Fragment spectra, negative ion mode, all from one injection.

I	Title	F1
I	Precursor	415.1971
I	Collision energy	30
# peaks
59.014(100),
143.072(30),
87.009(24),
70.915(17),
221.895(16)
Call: Tentative composition C20H31O9-. The spectrum may be mixed. Eluted at 12.7 min.
Annotated peaks: 59.014 C2H3O2-; 87.009 C3H3O3-; 143.072 C7H11O3-

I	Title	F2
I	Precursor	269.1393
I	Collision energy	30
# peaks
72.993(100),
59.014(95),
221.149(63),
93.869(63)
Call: Tentative composition C14H21O5-. The spectrum may be mixed. Eluted at 12.8 min.
Annotated peaks: 59.014 C2H3O2-; 72.993 C2HO3-

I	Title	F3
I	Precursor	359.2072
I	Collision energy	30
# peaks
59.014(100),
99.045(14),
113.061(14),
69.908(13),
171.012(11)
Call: Tentative composition C18H31O7-. The spectrum may be mixed. Eluted at 12.8 min.
Annotated peaks: 59.014 C2H3O2-; 99.045 C5H7O2-; 113.061 C6H9O2-

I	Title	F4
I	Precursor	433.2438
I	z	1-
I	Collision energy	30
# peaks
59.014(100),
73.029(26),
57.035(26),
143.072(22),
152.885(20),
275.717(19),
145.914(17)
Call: Tentative composition C21H37O9-. The spectrum may be mixed. Eluted at 12.8 min.
Annotated peaks: 57.035 C3H5O-; 59.014 C2H3O2-; 73.029 C3H5O2-; 143.072 C7H11O3-

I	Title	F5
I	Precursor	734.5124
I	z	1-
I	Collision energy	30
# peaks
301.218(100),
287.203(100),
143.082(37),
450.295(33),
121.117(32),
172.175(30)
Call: Tentatively the lipid PC O-34:6 (C42H74NO7P, [M-H]-). Eluted at 12.8 min.
Annotated peaks: 301.218 C20H29O2-

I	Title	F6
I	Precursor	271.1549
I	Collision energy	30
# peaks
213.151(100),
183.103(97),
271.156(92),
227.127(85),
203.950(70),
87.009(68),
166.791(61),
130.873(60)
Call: Composition C14H23O5-; not identified further. This scan alone may not settle the call. The spectrum may be mixed. Eluted at 12.8 min.

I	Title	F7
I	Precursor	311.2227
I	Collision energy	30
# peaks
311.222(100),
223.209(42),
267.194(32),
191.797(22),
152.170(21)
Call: Tentative composition C18H31O4-. This scan alone may not settle the call. The spectrum may be mixed. Eluted at 12.8 min.

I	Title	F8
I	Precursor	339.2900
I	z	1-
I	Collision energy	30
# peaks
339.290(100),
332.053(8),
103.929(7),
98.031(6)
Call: Tentative composition C21H39O3-. The spectrum may be mixed. Eluted at 12.8 min.

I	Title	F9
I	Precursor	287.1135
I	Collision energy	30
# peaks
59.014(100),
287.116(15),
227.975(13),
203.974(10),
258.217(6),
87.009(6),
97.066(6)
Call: Tentative composition C13H19O7-. The spectrum may be mixed. Eluted at 12.8 min.
Annotated peaks: 59.014 C2H3O2-; 87.009 C3H3O3-; 97.066 C6H9O-; 287.116 C13H19O7- (precursor)

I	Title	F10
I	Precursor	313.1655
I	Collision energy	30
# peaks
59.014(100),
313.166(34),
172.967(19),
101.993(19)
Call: Tentative composition C16H25O6-. This scan alone may not settle the call. The spectrum may be mixed. Eluted at 12.8 min.
Annotated peaks: 59.014 C2H3O2-; 313.166 C16H25O6- (precursor)

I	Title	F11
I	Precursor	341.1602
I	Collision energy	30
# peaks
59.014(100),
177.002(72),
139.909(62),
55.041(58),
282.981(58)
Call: Tentative composition C17H25O7-. The spectrum may be mixed. Eluted at 12.8 min.

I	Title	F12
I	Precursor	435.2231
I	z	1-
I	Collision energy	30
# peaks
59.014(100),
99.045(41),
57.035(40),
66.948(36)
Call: Tentative composition C20H35O10-. Eluted at 12.8 min.
Annotated peaks: 57.035 C3H5O-; 59.014 C2H3O2-; 99.045 C5H7O2-

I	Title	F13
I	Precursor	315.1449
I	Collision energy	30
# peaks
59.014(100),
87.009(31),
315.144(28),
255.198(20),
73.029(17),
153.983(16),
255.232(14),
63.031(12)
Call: Composition C15H23O7-; not identified further. This scan alone may not settle the call. Eluted at 12.8 min.
Annotated peaks: 59.014 C2H3O2-; 73.029 C3H5O2-; 87.009 C3H3O3-; 315.144 C15H23O7- (precursor)

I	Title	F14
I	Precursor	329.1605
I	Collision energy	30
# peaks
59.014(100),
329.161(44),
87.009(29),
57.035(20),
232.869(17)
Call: Tentative composition C16H25O7-. The spectrum may be mixed. Eluted at 12.8 min.
Annotated peaks: 57.035 C3H5O-; 59.014 C2H3O2-; 87.009 C3H3O3-; 329.161 C16H25O7- (precursor)

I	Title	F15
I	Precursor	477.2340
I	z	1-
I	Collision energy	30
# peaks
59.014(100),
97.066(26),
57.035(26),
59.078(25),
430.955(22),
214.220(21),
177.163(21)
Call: Tentative composition C22H37O11-. The spectrum may be mixed. Eluted at 12.8 min.
Annotated peaks: 57.035 C3H5O-; 59.014 C2H3O2-; 97.066 C6H9O-

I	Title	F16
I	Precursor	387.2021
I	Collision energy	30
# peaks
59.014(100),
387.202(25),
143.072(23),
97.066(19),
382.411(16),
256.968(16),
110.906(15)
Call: Composition C19H31O8-; not identified further. This scan alone may not settle the call. The spectrum may be mixed. Eluted at 12.8 min.
Annotated peaks: 59.014 C2H3O2-; 97.066 C6H9O-; 143.072 C7H11O3-; 387.202 C19H31O8- (precursor)

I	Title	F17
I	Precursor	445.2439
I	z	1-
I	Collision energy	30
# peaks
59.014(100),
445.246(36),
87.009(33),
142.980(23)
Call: Tentative composition C22H37O9-. This scan alone may not settle the call. The spectrum may be mixed. Eluted at 12.8 min.
Annotated peaks: 59.014 C2H3O2-; 87.009 C3H3O3-; 445.246 C22H37O9- (precursor)

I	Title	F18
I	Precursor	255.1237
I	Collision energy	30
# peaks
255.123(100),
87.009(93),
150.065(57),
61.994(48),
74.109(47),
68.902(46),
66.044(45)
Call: Tentative composition C13H19O5-. This scan alone may not settle the call. The spectrum may be mixed. Eluted at 12.8 min.

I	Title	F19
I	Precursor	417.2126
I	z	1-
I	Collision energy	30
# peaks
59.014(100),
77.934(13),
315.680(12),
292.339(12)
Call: Composition C20H33O9-; not identified further. This scan alone may not settle the call. The spectrum may be mixed. Eluted at 12.8 min.
Annotated peaks: 59.014 C2H3O2-

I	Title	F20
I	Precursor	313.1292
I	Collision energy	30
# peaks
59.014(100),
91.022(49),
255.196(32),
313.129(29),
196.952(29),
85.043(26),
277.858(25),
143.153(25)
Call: Tentative composition C15H21O7-. This scan alone may not settle the call. The spectrum may be mixed. Eluted at 12.8 min.

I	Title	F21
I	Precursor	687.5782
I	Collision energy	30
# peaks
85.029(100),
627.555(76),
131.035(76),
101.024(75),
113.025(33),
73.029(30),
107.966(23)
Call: Tentative composition C40H79O8-. This scan alone may not settle the call. Eluted at 12.8 min.
Annotated peaks: 73.029 C3H5O2-; 85.029 C4H5O2-; 101.024 C4H5O3-; 113.025 C5H5O3-; 131.035 C5H7O4-

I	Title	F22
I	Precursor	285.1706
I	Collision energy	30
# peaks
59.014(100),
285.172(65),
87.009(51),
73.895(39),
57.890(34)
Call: Tentative composition C15H25O5-. The spectrum may be mixed. Eluted at 12.8 min.
Annotated peaks: 59.014 C2H3O2-; 87.009 C3H3O3-; 285.172 C15H25O5- (precursor)

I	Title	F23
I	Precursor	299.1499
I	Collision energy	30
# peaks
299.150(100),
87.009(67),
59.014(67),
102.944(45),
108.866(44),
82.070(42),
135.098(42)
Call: Composition C15H23O6-; not identified further. This scan alone may not settle the call. The spectrum may be mixed. Eluted at 12.8 min.

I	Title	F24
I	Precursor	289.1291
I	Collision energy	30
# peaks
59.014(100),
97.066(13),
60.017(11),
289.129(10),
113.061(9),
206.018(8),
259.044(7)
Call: Tentative composition C13H21O7-. The spectrum may be mixed. Eluted at 12.8 min.
Annotated peaks: 59.014 C2H3O2-; 97.066 C6H9O-; 113.061 C6H9O2-; 289.129 C13H21O7- (precursor)

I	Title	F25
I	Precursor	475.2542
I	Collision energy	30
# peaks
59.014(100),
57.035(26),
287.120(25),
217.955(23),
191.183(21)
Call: Tentative composition C23H39O10-. The spectrum may be mixed. Eluted at 12.9 min.
Annotated peaks: 57.035 C3H5O-; 59.014 C2H3O2-

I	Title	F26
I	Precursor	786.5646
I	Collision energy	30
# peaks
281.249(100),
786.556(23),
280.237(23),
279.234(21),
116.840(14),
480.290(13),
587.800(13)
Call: Tentative composition C43H81NO9P-. This scan alone may not settle the call. Eluted at 12.9 min.
Annotated peaks: 281.249 C18H33O2-; 786.556 C43H81NO9P- (precursor)

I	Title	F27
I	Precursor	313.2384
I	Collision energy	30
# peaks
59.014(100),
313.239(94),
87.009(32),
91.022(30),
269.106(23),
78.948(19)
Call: Tentative composition C18H33O4-. The spectrum may be mixed. Eluted at 12.9 min.
Annotated peaks: 59.014 C2H3O2-; 87.009 C3H3O3-; 313.239 C18H33O4- (precursor)

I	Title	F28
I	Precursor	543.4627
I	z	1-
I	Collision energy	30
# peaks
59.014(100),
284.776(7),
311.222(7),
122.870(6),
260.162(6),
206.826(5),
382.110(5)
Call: Tentative composition C32H63O6-. This scan alone may not settle the call. Eluted at 12.9 min.
Annotated peaks: 59.014 C2H3O2-

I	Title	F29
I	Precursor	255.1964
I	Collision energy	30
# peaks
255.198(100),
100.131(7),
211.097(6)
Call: Tentative composition C15H27O3-. This scan alone may not settle the call. The spectrum may be mixed. Eluted at 12.9 min.

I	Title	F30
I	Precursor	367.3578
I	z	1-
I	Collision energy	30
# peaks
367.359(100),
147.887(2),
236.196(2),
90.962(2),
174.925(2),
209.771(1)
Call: Tentative composition C24H47O2-. This scan alone may not settle the call. Eluted at 12.9 min.

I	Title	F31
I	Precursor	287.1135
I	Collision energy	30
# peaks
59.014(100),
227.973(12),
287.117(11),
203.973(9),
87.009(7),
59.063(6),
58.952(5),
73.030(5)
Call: Tentative composition C13H19O7-. The spectrum may be mixed. Eluted at 12.9 min.
Annotated peaks: 59.014 C2H3O2-; 73.030 C3H5O2-; 87.009 C3H3O3-

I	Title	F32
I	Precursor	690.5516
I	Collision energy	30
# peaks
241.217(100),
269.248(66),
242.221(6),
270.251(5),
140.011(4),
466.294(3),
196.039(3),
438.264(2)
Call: Formula candidates: C38H76NO9- (62% of fragment height). If right, neutral C36H73NO7, [M+CH3COO]-. Assuming C38H76NO9-: fragment formulas: 269.248 C17H33O2-, 241.217 C15H29O2-. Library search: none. The spectrum may be mixed. Eluted at 12.9 min.

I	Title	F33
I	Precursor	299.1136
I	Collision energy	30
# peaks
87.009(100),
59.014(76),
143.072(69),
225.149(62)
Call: Tentative composition C14H19O7-. The spectrum may be mixed. Eluted at 12.9 min.
Annotated peaks: 59.014 C2H3O2-; 87.009 C3H3O3-; 143.072 C7H11O3-

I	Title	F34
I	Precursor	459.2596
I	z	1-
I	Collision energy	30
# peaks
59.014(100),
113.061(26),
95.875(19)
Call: Tentative composition C23H39O9-. The spectrum may be mixed. Eluted at 12.9 min.
Annotated peaks: 59.014 C2H3O2-; 113.061 C6H9O2-

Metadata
Sample origin: Caenorhabditis elegans
Mass spectrometer: Thermo Orbitrap ID-X Tribrid
Genotype: wild type
Method: negative mode lipidomics, C18
Material: whole worms (day 1 adults)
Medium: NGM plates with OP50, 51 mM NaCl
Time: day 1 adult
Run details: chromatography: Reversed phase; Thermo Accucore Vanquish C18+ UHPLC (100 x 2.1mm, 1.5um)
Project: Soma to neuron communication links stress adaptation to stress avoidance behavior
